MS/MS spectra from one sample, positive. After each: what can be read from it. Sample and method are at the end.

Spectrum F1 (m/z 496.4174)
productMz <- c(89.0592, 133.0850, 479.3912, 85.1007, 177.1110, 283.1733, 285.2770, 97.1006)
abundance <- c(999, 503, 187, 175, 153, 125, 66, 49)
assignment <- c(NA, NA, "C26H55O7+ (NH3 lost)", "C6H13+", NA, "C12H27O7+", NA, "C7H13+")
Identity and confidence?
[M+NH4]+ of C26H54O7; a weak lead is 3,6,9,12,15,18-Hexaoxadotriacontan-1-ol, CCCCCCCCCCCCCCOCCOCCOCCOCCOCCOCCO or something close to it. Class: Organooxygen compounds. (p = 0.59). Eluted at 669 s.
Possible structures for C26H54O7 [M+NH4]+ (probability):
0.59 3,6,9,12,15,18-Hexaoxadotriacontan-1-ol, CCCCCCCCCCCCCCOCCOCCOCCOCCOCCOCCO
0.41 something else

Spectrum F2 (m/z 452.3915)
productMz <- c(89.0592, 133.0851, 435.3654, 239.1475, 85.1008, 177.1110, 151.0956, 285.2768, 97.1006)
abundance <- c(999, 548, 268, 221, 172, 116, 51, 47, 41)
assignment <- c(NA, NA, "C24H51O6+ (NH3 lost)", "C10H23O6+", "C6H13+", NA, "C6H15O4+", NA, "C7H13+")
What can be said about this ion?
Likely CCCCCCCCCCCCCCOCCOCCOCCOCCOCCO or a close isomer (C24H50O6, [M+NH4]+). Class: Organooxygen compounds. (p = 0.73). Eluted at 670 s.
Possible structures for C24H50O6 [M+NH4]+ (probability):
0.73 CCCCCCCCCCCCCCOCCOCCOCCOCCOCCO
0.27 something else

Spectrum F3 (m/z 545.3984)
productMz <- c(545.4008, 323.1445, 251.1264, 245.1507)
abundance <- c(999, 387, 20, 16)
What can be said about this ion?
Ion formula C28H58NaO8+; adduct and structure open. This ion alone may not settle the call. Eluted at 670 s.

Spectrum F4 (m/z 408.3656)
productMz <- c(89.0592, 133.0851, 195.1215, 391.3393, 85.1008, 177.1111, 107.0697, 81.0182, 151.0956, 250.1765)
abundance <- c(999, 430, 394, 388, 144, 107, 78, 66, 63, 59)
assignment <- c(NA, NA, "C8H19O5+", "C22H47O5+ (NH3 lost)", "C6H13+", NA, "C4H11O3+", "CH5O4+", "C6H15O4+", NA)
Best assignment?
[M+NH4]+ of C22H46O5; a weak lead is 2-[2-[2-(2-tetradecoxyethoxy)ethoxy]ethoxy]ethanol, CCCCCCCCCCCCCCOCCOCCOCCOCCO or something close to it. Class: Organooxygen compounds. (p = 0.68). Eluted at 671 s.
Possible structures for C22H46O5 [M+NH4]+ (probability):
0.68 2-[2-[2-(2-tetradecoxyethoxy)ethoxy]ethoxy]ethanol, CCCCCCCCCCCCCCOCCOCCOCCOCCO
0.32 something else

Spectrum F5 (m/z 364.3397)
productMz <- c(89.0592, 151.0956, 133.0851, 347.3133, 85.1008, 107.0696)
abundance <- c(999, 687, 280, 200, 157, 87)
assignment <- c(NA, "C6H15O4+", NA, "C20H43O4+ (NH3 lost)", "C6H13+", "C4H11O3+")
Which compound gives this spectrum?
[M+NH4]+ of C20H42O4; a weak lead is 2-[2-(2-tetradecoxyethoxy)ethoxy]ethanol, CCCCCCCCCCCCCCOCCOCCOCCO or something close to it. Class: Organooxygen compounds. (p = 0.61). Eluted at 671 s.
Possible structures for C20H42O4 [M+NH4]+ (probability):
0.61 2-[2-(2-tetradecoxyethoxy)ethoxy]ethanol, CCCCCCCCCCCCCCOCCOCCOCCO
0.39 something else

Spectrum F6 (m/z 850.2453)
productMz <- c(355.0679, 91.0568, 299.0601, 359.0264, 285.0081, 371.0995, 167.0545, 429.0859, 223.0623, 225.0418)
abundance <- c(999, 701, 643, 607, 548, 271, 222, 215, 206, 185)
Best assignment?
Likely siloxane background ion. (p = 0.95). Eluted at 675 s.

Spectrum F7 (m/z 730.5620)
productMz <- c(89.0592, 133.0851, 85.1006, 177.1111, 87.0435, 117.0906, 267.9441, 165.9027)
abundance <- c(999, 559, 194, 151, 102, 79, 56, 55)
assignment <- c("C4H9O2+", "C6H13O3+", "C6H13+", "C8H17O4+", "C4H7O2+", "C6H13O2+", NA, NA)
Annotation?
[M+NH4]+ of C37H76O12; a weak lead is CCCCCCCCCCCCCCCOCCOCCOCCOCCOCCOCCOCCOCCOCCOCCOCCO or something close to it. (p = 0.52). Eluted at 679 s.
Possible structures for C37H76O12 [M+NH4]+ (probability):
0.52 CCCCCCCCCCCCCCCOCCOCCOCCOCCOCCOCCOCCOCCOCCOCCOCCO
0.48 something else

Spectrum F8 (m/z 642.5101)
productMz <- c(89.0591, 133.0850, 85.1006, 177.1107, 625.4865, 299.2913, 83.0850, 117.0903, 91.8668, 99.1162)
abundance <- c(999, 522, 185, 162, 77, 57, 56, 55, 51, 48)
assignment <- c("C4H9O2+", "C6H13O3+", "C6H13+", "C8H17O4+", "C33H69O10+ (NH3 lost)", NA, "C6H11+", "C6H13O2+", NA, "C7H15+")
What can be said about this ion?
[M+NH4]+ of C33H68O10; a weak lead is CCCCCCCCCCCCCCCOCCOCCOCCOCCOCCOCCOCCOCCOCCO or something close to it. (p = 0.50). Eluted at 681 s.
Possible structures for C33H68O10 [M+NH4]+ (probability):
0.50 CCCCCCCCCCCCCCCOCCOCCOCCOCCOCCOCCOCCOCCOCCO
0.50 something else

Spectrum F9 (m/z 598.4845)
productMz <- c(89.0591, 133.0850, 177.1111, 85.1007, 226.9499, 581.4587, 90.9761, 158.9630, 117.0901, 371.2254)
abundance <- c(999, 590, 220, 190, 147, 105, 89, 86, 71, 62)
assignment <- c(NA, NA, NA, "C6H13+", NA, "C31H65O9+ (NH3 lost)", NA, NA, "C6H13O2+", "C16H35O9+")
What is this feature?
[M+NH4]+ of C31H64O9; a weak lead is CCCCCCCCCCCCCCCOCCOCCOCCOCCOCCOCCOCCOCCO or something close to it. Class: Organooxygen compounds. (p = 0.67). Eluted at 681 s.
Possible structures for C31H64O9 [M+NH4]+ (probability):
0.67 CCCCCCCCCCCCCCCOCCOCCOCCOCCOCCOCCOCCOCCO
0.33 something else

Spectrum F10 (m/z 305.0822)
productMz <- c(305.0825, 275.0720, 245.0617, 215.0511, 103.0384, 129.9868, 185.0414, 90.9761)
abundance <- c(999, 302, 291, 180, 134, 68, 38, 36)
assignment <- c("precursor", "C9H16NaO8+ (CH2O lost)", "C8H14NaO7+ (C2H4O2 lost)", "C7H12NaO6+ (C3H6O3 lost)", "C4H7O3+", NA, "C6H10NaO5+ (C4H8O4 lost)", NA)
Identity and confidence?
Tentative composition C10H18NaO9+. (p = 0.62). Eluted at 690 s.

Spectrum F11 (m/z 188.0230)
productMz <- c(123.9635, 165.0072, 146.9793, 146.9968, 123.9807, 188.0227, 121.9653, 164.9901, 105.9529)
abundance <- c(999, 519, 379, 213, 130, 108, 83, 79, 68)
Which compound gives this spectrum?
Probably not a sample metabolite as such: iron adduct ion, FeC5H12N2O2+. (p = 0.81). Eluted at 690 s.

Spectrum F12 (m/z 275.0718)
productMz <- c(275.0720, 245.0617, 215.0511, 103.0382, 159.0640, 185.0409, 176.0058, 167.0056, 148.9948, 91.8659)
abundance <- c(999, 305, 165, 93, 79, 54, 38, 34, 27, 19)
assignment <- c("precursor", "C8H14NaO7+ (CH2O lost)", "C7H12NaO6+ (C2H4O2 lost)", "C4H7O3+ (C5H9NaO5 lost)", "C7H11O4+ (C2H5NaO4 lost)", "C6H10NaO5+ (C3H6O3 lost)", NA, NA, NA, NA)
Which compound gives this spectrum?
Tentative composition C9H16NaO8+. (p = 0.62). Eluted at 691 s.
Possible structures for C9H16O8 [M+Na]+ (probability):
0.28 acetyloxymethoxymethoxymethoxymethoxymethyl acetate, CC(=O)OCOCOCOCOCOC(C)=O
0.72 something else

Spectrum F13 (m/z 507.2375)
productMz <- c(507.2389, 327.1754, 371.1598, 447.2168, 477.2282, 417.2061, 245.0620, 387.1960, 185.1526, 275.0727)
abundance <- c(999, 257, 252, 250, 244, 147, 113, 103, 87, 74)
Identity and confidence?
Losses from the precursor: CH2O to 477.2282, C2H4O2 to 447.2168, C6H12O6 to 327.1754. Eluted at 692 s.

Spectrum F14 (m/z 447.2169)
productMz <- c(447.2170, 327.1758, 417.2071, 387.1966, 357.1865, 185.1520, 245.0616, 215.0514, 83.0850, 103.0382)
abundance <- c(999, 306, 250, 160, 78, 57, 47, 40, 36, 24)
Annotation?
Losses from the precursor: CH2O to 417.2071, C2H4O2 to 387.1966. Ranked ion formulas (unconfirmed): C25H35O5S+ (score 0.67, explains 89%); C19H36NaO10+ (score 0.19, explains 87%). Assuming C25H35O5S+: fragment formulas: 417.2071 C24H33O4S+, 387.1966 C23H31O3S+, 357.1865 C22H29O2S+, 327.1758 C21H27OS+, 245.0616 C14H13O2S+, 215.0514 C13H11OS+, 185.1520 C11H21O2+, 103.0382 C4H7O3+, 83.0850 C6H11+. Eluted at 693 s.

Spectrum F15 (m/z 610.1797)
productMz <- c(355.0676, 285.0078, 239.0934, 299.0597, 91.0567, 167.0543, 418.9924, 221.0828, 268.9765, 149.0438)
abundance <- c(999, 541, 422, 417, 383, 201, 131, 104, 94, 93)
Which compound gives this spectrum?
Likely siloxane background ion. (p = 0.95). Eluted at 707 s.

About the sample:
MS platform: Q Exactive
Study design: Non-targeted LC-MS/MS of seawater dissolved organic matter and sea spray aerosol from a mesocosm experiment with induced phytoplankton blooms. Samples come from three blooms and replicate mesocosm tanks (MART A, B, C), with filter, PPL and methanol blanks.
Run type: blank
Data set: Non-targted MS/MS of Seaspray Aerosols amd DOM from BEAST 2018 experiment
